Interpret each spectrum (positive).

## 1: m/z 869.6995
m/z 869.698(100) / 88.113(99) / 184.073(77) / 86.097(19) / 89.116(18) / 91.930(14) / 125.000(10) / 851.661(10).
By mass alone: 88.113 C5H14N+, 86.097 C5H12N+. It comes off at 987 s.

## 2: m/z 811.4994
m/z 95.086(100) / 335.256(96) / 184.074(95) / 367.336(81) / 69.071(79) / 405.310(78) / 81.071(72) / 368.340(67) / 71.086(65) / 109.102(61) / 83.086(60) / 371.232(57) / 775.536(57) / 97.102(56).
By mass alone: 109.102 C8H13+, 97.102 C7H13+, 95.086 C7H11+, 83.086 C6H11+, 81.071 C6H9+, 71.086 C5H11+, 69.071 C5H9+. It comes off at 989 s.

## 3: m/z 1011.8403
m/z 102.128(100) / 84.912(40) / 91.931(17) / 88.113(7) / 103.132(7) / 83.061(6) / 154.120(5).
By mass alone: 102.128 C6H16N+, 88.113 C5H14N+, 83.061 C4H7N2+. It comes off at 990 s.

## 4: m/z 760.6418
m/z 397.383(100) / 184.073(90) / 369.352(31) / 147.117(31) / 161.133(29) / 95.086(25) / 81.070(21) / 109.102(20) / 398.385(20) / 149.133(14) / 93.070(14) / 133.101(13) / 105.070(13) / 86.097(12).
By mass alone: 161.133 C12H17+, 149.133 C11H17+, 147.117 C11H15+, 133.101 C10H13+, 109.102 C8H13+, 105.070 C8H9+, 95.086 C7H11+, 93.070 C7H9+, 86.097 C5H12N+, 81.070 C6H9+. It comes off at 990 s.

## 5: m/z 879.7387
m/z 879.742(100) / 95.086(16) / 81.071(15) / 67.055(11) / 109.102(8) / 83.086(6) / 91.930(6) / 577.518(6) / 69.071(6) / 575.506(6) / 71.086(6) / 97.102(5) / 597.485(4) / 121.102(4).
Ion C55H100NaO6+, likely [M+Na]+ of C55H100O6; structure open. Likely class: Glycerolipids. It comes off at 991 s.
Peaks:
- m/z 879.742 C55H100NaO6+ precursor
- m/z 597.485 C37H66NaO4+
- m/z 121.102 C9H13+
- m/z 109.102 C8H13+
- m/z 97.102 C7H13+
- m/z 95.086 C7H11+
- m/z 83.086 C6H11+
- m/z 81.071 C6H9+
- m/z 71.086 C5H11+
- m/z 69.071 C5H9+
- m/z 67.055 C5H7+

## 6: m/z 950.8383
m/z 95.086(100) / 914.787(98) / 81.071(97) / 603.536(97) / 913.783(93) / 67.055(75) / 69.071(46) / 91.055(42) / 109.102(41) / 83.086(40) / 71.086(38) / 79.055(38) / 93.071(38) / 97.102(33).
By mass alone: 109.102 C8H13+, 97.102 C7H13+, 95.086 C7H11+, 93.071 C7H9+, 91.055 C7H7+, 83.086 C6H11+, 81.071 C6H9+, 79.055 C6H7+, 71.086 C5H11+, 69.071 C5H9+, 67.055 C5H7+. It comes off at 991 s.

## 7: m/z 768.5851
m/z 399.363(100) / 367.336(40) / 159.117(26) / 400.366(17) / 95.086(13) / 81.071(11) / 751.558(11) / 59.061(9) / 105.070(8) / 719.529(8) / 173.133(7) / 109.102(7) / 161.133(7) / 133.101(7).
Precursor loses NH3 to 751.558. By mass alone: 173.133 C13H17+, 161.133 C12H17+, 159.117 C12H15+, 133.101 C10H13+, 109.102 C8H13+, 105.070 C8H9+, 95.086 C7H11+, 81.071 C6H9+, 59.061 C2H7N2+. It comes off at 993 s.

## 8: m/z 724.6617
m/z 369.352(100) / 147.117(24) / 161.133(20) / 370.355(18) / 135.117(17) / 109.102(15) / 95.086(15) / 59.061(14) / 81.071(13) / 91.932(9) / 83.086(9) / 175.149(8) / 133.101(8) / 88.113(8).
A weak lead: CE 21:2;O, C48H82O3, [M+NH4]+. It comes off at 993 s.
Peaks:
- m/z 369.352 C27H45+
- m/z 175.149 C13H19+
- m/z 161.133 C12H17+
- m/z 147.117 C11H15+
- m/z 135.117 C10H15+
- m/z 133.101 C10H13+
- m/z 109.102 C8H13+
- m/z 95.086 C7H11+
- m/z 83.086 C6H11+
- m/z 81.071 C6H9+

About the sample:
Sample origin: Homo sapiens
Instrument: Q-Exactive
Preparation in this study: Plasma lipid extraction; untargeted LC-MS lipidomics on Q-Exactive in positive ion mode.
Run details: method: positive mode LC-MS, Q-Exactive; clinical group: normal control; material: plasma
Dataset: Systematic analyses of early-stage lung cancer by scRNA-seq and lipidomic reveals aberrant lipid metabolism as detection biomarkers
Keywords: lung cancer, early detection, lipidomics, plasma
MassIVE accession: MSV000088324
